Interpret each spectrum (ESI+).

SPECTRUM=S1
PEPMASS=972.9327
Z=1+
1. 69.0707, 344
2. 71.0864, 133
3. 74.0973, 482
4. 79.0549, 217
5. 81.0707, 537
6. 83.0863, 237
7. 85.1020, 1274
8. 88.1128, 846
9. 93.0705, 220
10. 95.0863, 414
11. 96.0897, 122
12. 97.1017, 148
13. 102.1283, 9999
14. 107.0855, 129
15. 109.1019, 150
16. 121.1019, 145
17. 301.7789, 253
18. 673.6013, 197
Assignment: Ion formula probably C63H122NO5+. Another ion of the same compound would help confirm this. (p = 0.63). tR 697 s. CE 40.
Peaks: m/z 74.0973 C4H12N+; m/z 81.0707 C6H9+; m/z 85.1020 C6H13+; m/z 88.1128 C5H14N+; m/z 95.0863 C7H11+; m/z 102.1283 C6H16N+

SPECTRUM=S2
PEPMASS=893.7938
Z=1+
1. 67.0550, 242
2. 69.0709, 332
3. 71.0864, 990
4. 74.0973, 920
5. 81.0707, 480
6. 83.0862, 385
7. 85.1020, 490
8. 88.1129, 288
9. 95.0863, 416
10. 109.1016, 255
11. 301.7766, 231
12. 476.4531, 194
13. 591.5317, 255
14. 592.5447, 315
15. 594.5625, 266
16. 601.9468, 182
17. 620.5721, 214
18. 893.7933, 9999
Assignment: Low-mass fragments fit 109.1016 C8H13+, 95.0863 C7H11+, 88.1129 C5H14N+, 85.1020 C6H13+, 83.0862 C6H11+, 81.0707 C6H9+, 74.0973 C4H12N+, 71.0864 C5H11+, 67.0550 C5H7+. Formula: undetermined. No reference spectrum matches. tR 697 s. CE 40.

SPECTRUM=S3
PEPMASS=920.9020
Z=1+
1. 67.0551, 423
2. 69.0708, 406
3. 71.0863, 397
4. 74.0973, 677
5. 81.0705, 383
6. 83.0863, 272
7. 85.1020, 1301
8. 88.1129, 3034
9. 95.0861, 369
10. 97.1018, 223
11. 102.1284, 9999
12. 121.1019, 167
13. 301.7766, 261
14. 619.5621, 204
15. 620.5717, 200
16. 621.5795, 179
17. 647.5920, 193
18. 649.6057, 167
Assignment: Low-mass fragments fit 102.1284 C6H16N+, 88.1129 C5H14N+, 85.1020 C6H13+, 74.0973 C4H12N+. Formula: undetermined. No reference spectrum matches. tR 695 s. CE 40.

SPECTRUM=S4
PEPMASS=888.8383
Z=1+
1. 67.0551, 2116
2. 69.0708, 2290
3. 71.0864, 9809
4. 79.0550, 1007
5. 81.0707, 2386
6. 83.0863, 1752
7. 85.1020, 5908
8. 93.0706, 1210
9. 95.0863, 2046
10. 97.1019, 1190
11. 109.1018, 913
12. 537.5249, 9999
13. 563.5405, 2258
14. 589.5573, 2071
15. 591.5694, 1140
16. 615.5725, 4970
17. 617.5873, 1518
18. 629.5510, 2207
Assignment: The ion is C57H110NO5+. Class: Glycerolipids. (p = 0.97). tR 697 s. CE 40.
Peaks: m/z 67.0551 C5H7+; m/z 69.0708 C5H9+; m/z 71.0864 C5H11+; m/z 79.0550 C6H7+; m/z 81.0707 C6H9+; m/z 83.0863 C6H11+; m/z 85.1020 C6H13+; m/z 93.0706 C7H9+; m/z 95.0863 C7H11+; m/z 97.1019 C7H13+; m/z 109.1018 C8H13+; m/z 589.5573 C39H73O3+

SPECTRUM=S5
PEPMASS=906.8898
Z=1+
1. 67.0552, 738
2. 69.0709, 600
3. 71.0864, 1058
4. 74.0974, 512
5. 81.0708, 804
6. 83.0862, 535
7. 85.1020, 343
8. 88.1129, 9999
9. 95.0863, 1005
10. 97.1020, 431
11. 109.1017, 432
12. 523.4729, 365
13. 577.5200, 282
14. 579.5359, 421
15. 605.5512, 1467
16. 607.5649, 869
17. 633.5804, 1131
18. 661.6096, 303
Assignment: Low-mass fragments fit 95.0863 C7H11+, 88.1129 C5H14N+, 83.0862 C6H11+, 81.0708 C6H9+, 74.0974 C4H12N+, 71.0864 C5H11+. Formula: undetermined. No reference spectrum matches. tR 695 s. CE 40.

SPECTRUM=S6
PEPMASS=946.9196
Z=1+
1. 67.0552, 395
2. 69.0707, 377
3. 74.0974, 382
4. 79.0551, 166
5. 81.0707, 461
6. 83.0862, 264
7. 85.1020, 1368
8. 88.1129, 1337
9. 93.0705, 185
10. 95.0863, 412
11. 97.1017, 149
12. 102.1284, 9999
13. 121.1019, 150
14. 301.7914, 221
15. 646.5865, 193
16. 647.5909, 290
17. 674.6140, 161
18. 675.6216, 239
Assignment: Low-mass fragments fit 102.1284 C6H16N+, 88.1129 C5H14N+, 85.1020 C6H13+. Formula: undetermined. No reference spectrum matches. tR 695 s. CE 40.

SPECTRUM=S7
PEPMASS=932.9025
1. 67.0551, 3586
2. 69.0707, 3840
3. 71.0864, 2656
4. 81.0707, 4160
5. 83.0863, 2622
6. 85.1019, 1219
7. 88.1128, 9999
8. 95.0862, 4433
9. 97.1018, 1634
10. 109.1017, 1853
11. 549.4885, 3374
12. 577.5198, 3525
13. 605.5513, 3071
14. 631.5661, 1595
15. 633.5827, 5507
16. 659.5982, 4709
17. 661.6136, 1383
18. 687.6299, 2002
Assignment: Low-mass fragments fit 109.1017 C8H13+, 97.1018 C7H13+, 95.0862 C7H11+, 88.1128 C5H14N+, 85.1019 C6H13+, 83.0863 C6H11+, 81.0707 C6H9+, 71.0864 C5H11+, 69.0707 C5H9+, 67.0551 C5H7+. Formula: undetermined. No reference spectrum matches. The spectrum may be mixed. tR 696 s. CE 40.

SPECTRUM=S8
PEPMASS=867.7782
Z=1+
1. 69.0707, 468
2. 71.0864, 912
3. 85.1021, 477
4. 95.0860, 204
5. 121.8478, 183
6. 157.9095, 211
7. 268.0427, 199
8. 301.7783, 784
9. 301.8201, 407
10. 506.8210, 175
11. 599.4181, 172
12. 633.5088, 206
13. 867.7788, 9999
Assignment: Ion formula probably C55H104NaO5+. A better scan would help confirm this. tR 695 s. CE 40.

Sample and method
Source: Homo sapiens; Rickettsia parkeri
Instrument: Thermo Q Exactive HF hybrid Orbitrap
Sample metadata: treatment: Rickettsia parkeri infection; material: A549 cells; strain: A549; time: 4 days
Study: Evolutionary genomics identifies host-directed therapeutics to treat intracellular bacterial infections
